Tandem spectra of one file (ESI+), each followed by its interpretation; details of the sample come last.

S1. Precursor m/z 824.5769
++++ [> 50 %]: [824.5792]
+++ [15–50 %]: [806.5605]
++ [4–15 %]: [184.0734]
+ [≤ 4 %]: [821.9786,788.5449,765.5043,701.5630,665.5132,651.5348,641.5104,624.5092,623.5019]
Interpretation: Best ion formula, uncertain: C46H83NO9P+. RT = 5.3 min

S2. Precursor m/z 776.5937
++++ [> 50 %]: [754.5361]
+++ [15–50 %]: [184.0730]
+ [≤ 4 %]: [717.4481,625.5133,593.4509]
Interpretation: Best ion formula, uncertain: C46H83NO6P+. RT = 5.4 min

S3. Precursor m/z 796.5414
++++ [> 50 %]: [754.5400 [C42H77NO8P+ loss of C2H2O]]
+++ [15–50 %]: [796.5510 [precursor],184.0736 [C5H15NO4P+]]
+ [≤ 4 %]: [738.5078,597.4885,526.2901,385.2742]
Interpretation: Best ion formula, uncertain: C44H79NO9P+. Estimated probability 0.61. RT = 5.6 min

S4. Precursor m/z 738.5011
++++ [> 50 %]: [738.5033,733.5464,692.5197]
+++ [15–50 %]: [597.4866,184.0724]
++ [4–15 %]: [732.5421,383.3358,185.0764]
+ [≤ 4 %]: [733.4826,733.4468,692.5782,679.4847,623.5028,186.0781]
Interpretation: Best ion formula, uncertain: C41H73NO8P+. RT = 5.6 min

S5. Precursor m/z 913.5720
++++ [> 50 %]: [856.5836 [C47H85O11P+•]]
+++ [15–50 %]: [782.5675,184.0727 [C9H12O4+•]]
+ [≤ 4 %]: [913.5683,840.5816,653.5537]
Interpretation: Tentatively the lipid PI 40:5 (C49H85O13P, [M+H]+). A better scan would help confirm this. Estimated probability 0.68. RT = 6.0 min

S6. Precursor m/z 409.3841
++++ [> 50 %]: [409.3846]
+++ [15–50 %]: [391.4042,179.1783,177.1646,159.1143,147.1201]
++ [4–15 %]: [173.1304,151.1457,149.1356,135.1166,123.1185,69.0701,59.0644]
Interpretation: Best ion formula, uncertain: C30H49+. A better scan would help confirm this. RT = 6.1 min

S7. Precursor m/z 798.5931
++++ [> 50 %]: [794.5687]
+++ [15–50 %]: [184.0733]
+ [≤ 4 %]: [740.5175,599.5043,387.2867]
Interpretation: Best ion formula, uncertain: C45H85NO8P+. A better scan would help confirm this. Some main peaks are unassigned, so the spectrum may be mixed. RT = 6.1 min

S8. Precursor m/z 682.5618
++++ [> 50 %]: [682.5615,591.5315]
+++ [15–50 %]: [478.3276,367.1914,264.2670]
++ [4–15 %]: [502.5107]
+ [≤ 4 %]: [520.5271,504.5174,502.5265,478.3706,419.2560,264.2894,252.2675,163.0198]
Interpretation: Composition C40H76NO7+; not identified further. A better scan would help confirm this. RT = 6.1 min

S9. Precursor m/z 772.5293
++++ [> 50 %]: [772.5263 [precursor]]
+++ [15–50 %]: [388.2604 [C20H39NO4P+],385.2729]
++ [4–15 %]: [631.5068]
+ [≤ 4 %]: [770.0797,754.5184,508.2817 [C27H43NO6P+],462.2977,290.2829,198.0880]
Interpretation: Probably PE O-40:9, C45H74NO7P, as [M+H]+. Estimated probability 0.72. RT = 6.2 min

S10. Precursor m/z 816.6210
++++ [> 50 %]: [758.5687 [C42H81NO8P+ loss of C2H6N2]]
+++ [15–50 %]: [808.5841,184.0730 [C5H15NO4P+]]
+ [≤ 4 %]: [675.5317,631.5612]
Interpretation: Best ion formula, uncertain: C44H87N3O8P+. This ion alone may not settle the call. Estimated probability 0.53. RT = 6.3 min

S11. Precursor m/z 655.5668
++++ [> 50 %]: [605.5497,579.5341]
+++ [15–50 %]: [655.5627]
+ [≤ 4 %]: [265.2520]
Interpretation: Likely inorganic or metal-containing ion. A better scan would help confirm this. Estimated probability 0.77. RT = 6.3 min

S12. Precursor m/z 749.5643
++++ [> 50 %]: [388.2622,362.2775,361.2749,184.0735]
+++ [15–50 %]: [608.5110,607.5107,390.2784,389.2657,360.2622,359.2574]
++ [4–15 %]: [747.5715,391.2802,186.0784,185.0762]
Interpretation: Candidate ion formulas, none certain: C43H77N2O8+ 0.14. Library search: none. RT = 6.4 min

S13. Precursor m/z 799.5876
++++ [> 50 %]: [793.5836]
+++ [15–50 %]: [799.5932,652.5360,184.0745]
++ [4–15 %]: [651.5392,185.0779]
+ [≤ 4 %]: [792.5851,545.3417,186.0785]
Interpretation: Best ion formula, uncertain: C42H85N2NaO8P+. This ion alone may not settle the call. RT = 6.5 min

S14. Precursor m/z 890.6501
++++ [> 50 %]: [816.5889 [C44H82NO12+ loss of C4H10O],808.5829 [C42H82NO13+ loss of C6H10]]
+++ [15–50 %]: [890.6588 [precursor],872.6434 [C48H90NO12+ loss of H2O],846.6019,772.5842 [C47H80O8+•],548.5415 [C36H70NO2+]]
++ [4–15 %]: [874.7932,874.6545,866.5900,830.5728 [C45H82O13+•],681.5715,264.2690 [C18H34N+],184.0730]
Interpretation: Tentatively the lipid Hex2Cer 36:1;O2 (C48H91NO13, [M+H]+). Estimated probability 0.56. RT = 6.5 min

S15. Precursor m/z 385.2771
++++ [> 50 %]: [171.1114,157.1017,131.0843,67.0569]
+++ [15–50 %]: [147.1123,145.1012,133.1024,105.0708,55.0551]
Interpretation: Low-mass fragments fit 157.1017 C12H13+, 147.1123 C6H15N2O2+, 145.1012 C11H13+, 105.0708 C8H9+, 55.0551 C4H7+. No confident formula. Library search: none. RT = 6.6 min

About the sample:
Organism: Rattus norvegicus
Preparation in this study: Lipid extraction from supraspinatus muscle.
This injection: setting: left shoulder; time: 60 days after surgery; material: supraspinatus muscle; health: rotator cuff tear
Project: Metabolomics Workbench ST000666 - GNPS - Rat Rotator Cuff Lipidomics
